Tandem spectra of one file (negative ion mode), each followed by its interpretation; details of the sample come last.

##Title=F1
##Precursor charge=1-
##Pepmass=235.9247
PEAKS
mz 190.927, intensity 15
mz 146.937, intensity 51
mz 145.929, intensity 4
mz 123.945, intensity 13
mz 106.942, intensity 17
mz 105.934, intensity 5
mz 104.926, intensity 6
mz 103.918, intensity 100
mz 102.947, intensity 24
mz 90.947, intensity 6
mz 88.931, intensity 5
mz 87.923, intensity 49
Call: Reads as inorganic or metal-containing ion. tR 14.3 min. Energy setting: 30.

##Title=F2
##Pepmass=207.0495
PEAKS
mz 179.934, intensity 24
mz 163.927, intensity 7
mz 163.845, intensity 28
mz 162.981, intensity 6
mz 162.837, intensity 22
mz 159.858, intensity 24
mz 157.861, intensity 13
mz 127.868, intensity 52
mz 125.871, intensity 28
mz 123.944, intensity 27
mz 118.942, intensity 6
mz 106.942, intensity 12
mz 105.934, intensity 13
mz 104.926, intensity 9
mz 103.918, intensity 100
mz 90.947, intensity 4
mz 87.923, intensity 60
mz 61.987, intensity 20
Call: Reads as inorganic or metal-containing ion. The spectrum may be mixed. tR 14.4 min. Energy setting: 30.

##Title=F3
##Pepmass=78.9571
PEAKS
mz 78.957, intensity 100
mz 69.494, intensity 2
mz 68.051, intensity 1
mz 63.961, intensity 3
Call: Reads as inorganic or metal-containing ion. A better scan would help confirm this. tR 14.4 min. Energy setting: 30.

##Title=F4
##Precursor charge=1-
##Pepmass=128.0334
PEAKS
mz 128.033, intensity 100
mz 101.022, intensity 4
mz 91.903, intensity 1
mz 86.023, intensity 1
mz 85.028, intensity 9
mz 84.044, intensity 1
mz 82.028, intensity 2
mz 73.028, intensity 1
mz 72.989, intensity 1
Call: Mass differences fit HCN to 101.022, HNCO to 85.028, CH2O2 to 82.028. tR 14.5 min. Energy setting: 30.

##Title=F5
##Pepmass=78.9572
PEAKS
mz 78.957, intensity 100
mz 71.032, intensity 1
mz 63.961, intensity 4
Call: Reads as inorganic or metal-containing ion. A better scan would help confirm this. tR 14.5 min. Energy setting: 30.

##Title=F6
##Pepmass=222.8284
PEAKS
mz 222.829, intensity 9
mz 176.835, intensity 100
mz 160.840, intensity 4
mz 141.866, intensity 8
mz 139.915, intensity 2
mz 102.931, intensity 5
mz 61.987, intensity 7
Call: Reads as inorganic or metal-containing ion. tR 14.6 min. Energy setting: 30.

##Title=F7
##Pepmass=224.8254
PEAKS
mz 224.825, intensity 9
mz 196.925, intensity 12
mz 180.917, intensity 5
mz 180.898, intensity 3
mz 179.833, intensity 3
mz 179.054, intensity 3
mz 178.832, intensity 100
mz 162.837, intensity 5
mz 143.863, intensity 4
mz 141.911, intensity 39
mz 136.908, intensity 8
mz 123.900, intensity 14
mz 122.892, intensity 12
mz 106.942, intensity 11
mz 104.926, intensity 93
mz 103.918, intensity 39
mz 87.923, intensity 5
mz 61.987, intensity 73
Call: Reads as inorganic or metal-containing ion. The spectrum may be mixed. tR 14.6 min. Energy setting: 30.

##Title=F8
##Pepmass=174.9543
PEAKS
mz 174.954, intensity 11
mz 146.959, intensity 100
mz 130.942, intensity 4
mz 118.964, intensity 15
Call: Reads as inorganic or metal-containing ion. tR 14.6 min. Energy setting: 30.

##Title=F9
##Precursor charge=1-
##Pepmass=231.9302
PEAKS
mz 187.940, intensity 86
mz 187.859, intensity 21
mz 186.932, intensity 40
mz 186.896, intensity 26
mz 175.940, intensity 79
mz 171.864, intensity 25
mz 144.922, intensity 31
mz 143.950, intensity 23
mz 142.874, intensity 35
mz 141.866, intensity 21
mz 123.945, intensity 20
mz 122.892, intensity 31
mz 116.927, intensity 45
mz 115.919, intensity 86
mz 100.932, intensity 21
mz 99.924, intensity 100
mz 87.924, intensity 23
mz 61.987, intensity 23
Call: Reads as inorganic or metal-containing ion. tR 14.6 min. Energy setting: 30.

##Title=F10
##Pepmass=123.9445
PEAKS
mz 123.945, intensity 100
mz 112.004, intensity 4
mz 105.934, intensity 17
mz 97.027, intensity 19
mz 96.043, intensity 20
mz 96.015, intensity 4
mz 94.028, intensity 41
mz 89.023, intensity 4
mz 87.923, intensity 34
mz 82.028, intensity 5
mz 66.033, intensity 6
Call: Mass differences fit H2O to 105.934, 2 H2O to 87.923. tR 14.8 min. Energy setting: 30.

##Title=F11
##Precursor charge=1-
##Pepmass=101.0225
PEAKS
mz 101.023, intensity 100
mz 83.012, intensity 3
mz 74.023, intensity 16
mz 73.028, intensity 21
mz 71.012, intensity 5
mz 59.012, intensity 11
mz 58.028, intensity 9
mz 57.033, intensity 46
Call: Mass differences fit CO to 73.028, CH2O to 71.012, C2H2O to 59.012, CO2 to 57.033. tR 14.9 min. Energy setting: 30.

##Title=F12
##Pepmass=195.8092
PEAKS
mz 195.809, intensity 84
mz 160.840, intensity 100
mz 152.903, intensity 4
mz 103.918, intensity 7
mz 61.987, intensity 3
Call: Reads as inorganic or metal-containing ion. tR 14.9 min. Energy setting: 30.

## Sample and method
Organism: Homo sapiens
Treatment: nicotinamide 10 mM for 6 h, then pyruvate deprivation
Strain: RKO
Time: 72 h pyruvate deprivation
Material: colorectal cancer cells
Method: negative mode, HSS T3 reversed phase
Genotype: wild type (negative control shRNA)
Title: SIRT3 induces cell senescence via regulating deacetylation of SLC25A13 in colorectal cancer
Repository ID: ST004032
